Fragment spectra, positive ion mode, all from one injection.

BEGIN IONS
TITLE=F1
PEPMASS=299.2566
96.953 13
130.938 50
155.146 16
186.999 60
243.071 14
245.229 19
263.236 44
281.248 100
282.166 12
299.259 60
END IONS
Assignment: The ion is C18H35O3+. A better scan would help confirm this. Elutes at 69 s.

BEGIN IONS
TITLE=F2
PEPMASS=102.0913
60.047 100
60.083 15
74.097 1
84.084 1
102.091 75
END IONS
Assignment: Best ion formula, uncertain: C5H12NO+. Elutes at 64 s.

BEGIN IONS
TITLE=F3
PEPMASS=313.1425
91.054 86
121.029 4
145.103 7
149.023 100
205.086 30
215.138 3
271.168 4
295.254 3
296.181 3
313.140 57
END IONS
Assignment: [M+H]+ of C19H20O4; probably Benzyl butyl phthalate, CCCCOC(=O)c1ccccc1C(=O)OCc1ccccc1 or a near isomer. (p = 0.71). Elutes at 64 s.
Ranked candidates for C19H20O4 [M+H]+: Benzyl butyl phthalate, CCCCOC(=O)c1ccccc1C(=O)OCc1ccccc1 71% | not listed 29%
Peaks: m/z 313.140 C19H21O4+ precursor | m/z 205.086 C12H13O3+ (loss of C7H8O) | m/z 149.023 C8H5O3+ (loss of C11H16O) | m/z 91.054 C7H7+

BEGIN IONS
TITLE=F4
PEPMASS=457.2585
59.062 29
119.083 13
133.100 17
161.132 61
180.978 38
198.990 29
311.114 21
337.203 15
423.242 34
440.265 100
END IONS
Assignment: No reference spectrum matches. Formula: undetermined. By mass alone: 161.132 C12H17+, 133.100 C10H13+. Elutes at 62 s.

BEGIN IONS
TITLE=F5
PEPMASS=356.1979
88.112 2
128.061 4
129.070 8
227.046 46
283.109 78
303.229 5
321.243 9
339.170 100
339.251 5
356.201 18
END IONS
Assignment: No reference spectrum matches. Formula candidates: C20H26N3O3+ (score 0.71, explains 74%). If right, neutral C20H25N3O3, [M+H]+. If C20H26N3O3+: fragment formulas: 339.170 C20H23N2O3+, 283.109 C16H15N2O3+, 227.046 C12H7N2O3+, 129.070 C10H9+. Neutral losses: NH3 to 339.170. Elutes at 65 s.

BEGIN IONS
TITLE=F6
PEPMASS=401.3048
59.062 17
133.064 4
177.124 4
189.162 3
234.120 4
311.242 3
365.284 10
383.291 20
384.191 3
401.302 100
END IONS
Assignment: The ion is C26H41O3+. Elutes at 62 s.

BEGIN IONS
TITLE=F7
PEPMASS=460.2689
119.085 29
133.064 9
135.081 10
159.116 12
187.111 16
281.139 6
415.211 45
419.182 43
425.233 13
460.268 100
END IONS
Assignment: Ion C26H38NO6+, likely [M+NH4]+ of C26H34O6; structure open. A better scan would help confirm this. (p = 0.73). Elutes at 68 s.
Peaks: m/z 460.268 C26H38NO6+ precursor | m/z 425.233 C26H33O5+ (loss of H2O + NH3) | m/z 415.211 C24H31O6+ (loss of C2H7N) | m/z 281.139 C15H21O5+ (loss of C11H17NO) | m/z 187.111 C13H15O+ | m/z 159.116 C12H15+ | m/z 135.081 C9H11O+ | m/z 133.064 C9H9O+ | m/z 119.085 C9H11+

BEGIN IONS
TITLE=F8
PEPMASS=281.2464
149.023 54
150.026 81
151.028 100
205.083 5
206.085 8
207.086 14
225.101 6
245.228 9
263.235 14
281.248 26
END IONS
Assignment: Best ion formula, uncertain: C18H33O2+. This ion alone may not settle the call. Some main peaks are unassigned, so the spectrum may be mixed. Elutes at 66 s.

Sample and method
Organism or sample type: Mus musculus
Treatment: control diet
Material: plasma
Time: 24 weeks of age
Strain: C57BL/6
Data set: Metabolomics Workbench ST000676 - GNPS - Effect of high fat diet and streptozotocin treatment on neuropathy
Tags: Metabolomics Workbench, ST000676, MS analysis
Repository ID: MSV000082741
